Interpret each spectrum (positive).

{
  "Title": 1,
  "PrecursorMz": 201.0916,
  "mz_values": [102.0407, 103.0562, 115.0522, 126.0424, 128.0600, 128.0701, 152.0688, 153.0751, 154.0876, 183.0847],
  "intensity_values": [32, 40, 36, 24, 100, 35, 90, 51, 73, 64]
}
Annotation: Ion formula probably C13H13O2+. A better scan would help confirm this. Much of the strong signal is not assigned to this ion. Retention time: 0.4 min. CE 20.

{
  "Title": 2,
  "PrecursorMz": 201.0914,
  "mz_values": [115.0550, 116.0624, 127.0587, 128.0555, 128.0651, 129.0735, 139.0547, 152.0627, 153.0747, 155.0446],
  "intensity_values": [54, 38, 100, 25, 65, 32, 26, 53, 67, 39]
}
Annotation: Peaks explained: 139.0547 C11H7+, 115.0550 C9H7+. Ion formula probably C13H13O2+. Much of the strong signal is not assigned to this ion. Retention time: 0.5 min. CE 20.

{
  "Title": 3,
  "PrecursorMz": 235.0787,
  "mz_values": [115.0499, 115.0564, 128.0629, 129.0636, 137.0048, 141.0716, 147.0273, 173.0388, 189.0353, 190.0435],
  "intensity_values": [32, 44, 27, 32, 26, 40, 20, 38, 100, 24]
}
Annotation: Tentative formulas, best first: C13H15O2S+ (score 0.77, explains 59%). Under C13H15O2S+: fragments: 189.0353 C11H9OS+, 147.0273 C9H7S+, 137.0048 C7H5OS+, 115.0564 C6H11S+. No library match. Retention time: 0.4 min. CE 20.

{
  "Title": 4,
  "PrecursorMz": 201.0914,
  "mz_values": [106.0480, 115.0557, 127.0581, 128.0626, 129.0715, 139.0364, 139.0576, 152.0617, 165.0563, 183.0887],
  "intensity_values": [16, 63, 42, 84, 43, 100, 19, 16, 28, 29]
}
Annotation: Main product ions: 129.0715 C10H9+, 115.0557 C9H7+. Ion formula probably C13H13O2+. Much of the strong signal is not assigned to this ion. Retention time: 0.5 min. CE 20.

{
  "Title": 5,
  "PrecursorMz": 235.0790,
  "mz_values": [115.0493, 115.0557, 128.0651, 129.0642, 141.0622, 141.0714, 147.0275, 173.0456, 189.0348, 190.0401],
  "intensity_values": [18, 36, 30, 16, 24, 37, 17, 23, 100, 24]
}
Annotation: Tentative formulas, best first: C13H15O2S+ (score 0.79, explains 59%). Under C13H15O2S+: fragments: 189.0348 C11H9OS+, 141.0714 C11H9+, 115.0557 C9H7+. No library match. Retention time: 0.4 min. CE 20.

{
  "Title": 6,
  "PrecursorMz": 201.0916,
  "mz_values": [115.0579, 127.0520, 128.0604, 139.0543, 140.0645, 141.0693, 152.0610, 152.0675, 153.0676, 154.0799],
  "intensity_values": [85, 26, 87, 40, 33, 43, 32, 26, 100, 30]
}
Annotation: Precursor loses C2H4O2 to 141.0693. Main product ions: 141.0693 C11H9+, 139.0543 C11H7+. Ion formula probably C13H13O2+. Much of the strong signal is not assigned to this ion. Retention time: 0.4 min. CE 20.

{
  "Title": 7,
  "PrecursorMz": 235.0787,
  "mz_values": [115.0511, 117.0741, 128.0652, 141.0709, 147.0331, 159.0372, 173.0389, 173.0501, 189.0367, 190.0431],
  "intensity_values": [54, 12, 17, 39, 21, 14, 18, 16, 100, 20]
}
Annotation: Precursor loses C2H6O to 189.0367. Peaks explained: 189.0367 C11H9OS+, 141.0709 C11H9+. Ion formula probably C13H15O2S+. Estimated probability 0.57. Retention time: 0.4 min. CE 20.

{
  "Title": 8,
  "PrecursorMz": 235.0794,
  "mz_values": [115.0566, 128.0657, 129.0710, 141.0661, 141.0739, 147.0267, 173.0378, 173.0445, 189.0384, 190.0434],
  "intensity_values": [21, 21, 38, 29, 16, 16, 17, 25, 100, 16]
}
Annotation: Precursor loses C2H6O to 189.0384. Tentative formulas, best first: C13H15O2S+ (score 0.72, explains 60%). Under C13H15O2S+: main product ions: 189.0384 C11H9OS+, 147.0267 C9H7S+, 129.0710 C10H9+, 115.0566 C6H11S+. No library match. Retention time: 0.5 min. CE 20.

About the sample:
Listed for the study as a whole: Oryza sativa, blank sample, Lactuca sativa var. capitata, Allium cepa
Acquired on: Waters Xevo G2 Q-Tof
Sample: organism: Glebionis coronaria; tissue: leaf, stem; growth med: soil (promix and vermiculite)
Study: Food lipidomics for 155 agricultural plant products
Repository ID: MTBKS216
